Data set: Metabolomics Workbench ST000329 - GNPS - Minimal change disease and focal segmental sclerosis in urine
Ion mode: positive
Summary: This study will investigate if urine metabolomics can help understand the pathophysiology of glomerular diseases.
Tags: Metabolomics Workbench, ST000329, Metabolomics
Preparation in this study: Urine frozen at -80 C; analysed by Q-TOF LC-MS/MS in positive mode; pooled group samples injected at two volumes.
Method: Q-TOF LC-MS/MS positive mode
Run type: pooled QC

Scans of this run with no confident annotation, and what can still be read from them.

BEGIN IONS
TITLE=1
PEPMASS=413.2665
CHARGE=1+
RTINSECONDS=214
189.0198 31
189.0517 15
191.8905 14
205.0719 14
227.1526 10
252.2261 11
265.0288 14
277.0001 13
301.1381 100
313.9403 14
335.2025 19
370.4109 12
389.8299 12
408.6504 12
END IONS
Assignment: Tentatively Diisooctyl phthalate, CC(C)CCCCCOC(=O)c1ccccc1C(=O)OCCCCCC(C)C or a related isomer (C24H38O4, [M+Na]+).

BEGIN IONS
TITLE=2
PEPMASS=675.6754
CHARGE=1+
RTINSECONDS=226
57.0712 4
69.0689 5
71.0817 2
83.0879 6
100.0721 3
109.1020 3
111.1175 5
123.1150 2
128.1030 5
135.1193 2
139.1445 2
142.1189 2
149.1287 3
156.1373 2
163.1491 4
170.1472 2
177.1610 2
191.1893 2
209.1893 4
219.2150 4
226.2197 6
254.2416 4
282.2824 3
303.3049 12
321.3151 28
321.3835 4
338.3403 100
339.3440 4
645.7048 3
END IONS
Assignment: Likely the lipid FA 22:1 amide (C22H43NO, [2M+H]+). This ion alone may not settle the call. Confidence 0.83.
Annotated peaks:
- m/z 69.0689 C5H9+
- m/z 303.3049 C22H39+
- m/z 321.3151 C22H41O+
- m/z 338.3403 C22H44NO+

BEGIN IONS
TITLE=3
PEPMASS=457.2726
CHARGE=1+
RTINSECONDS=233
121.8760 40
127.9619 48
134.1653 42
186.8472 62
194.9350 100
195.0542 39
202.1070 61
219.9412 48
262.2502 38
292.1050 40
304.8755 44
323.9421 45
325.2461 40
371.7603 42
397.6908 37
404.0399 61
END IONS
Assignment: Ion formula probably C26H42KO4+. This ion alone may not settle the call. Much of the strong signal is not assigned to this ion.

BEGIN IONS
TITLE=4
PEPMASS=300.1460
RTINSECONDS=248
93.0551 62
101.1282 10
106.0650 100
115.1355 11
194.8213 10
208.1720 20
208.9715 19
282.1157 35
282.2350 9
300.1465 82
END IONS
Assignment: Formula: undetermined. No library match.

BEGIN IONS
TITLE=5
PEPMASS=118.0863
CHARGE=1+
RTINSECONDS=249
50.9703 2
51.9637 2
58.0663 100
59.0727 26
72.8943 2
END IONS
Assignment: Ion formula C5H12NO2+; adduct and structure open.

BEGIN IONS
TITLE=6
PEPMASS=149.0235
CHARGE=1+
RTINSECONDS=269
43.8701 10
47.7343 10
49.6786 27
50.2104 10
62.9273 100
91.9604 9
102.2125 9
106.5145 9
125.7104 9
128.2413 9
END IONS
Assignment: Ion formula probably C8H5O3+. This scan alone may not settle the call. Much of the strong signal is not assigned to this ion.

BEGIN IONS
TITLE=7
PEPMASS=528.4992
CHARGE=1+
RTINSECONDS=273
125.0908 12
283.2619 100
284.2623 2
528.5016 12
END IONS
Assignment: Ranked ion formulas (unconfirmed): C32H66NO4+ (score 0.38, explains 34%). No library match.

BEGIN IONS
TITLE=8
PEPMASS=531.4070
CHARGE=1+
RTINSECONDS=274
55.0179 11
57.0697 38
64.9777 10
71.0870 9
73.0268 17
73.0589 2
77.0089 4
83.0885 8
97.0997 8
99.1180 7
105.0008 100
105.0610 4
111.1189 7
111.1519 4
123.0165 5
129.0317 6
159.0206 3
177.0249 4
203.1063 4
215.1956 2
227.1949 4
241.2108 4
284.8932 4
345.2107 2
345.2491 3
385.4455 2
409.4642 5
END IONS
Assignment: Formula: undetermined. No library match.
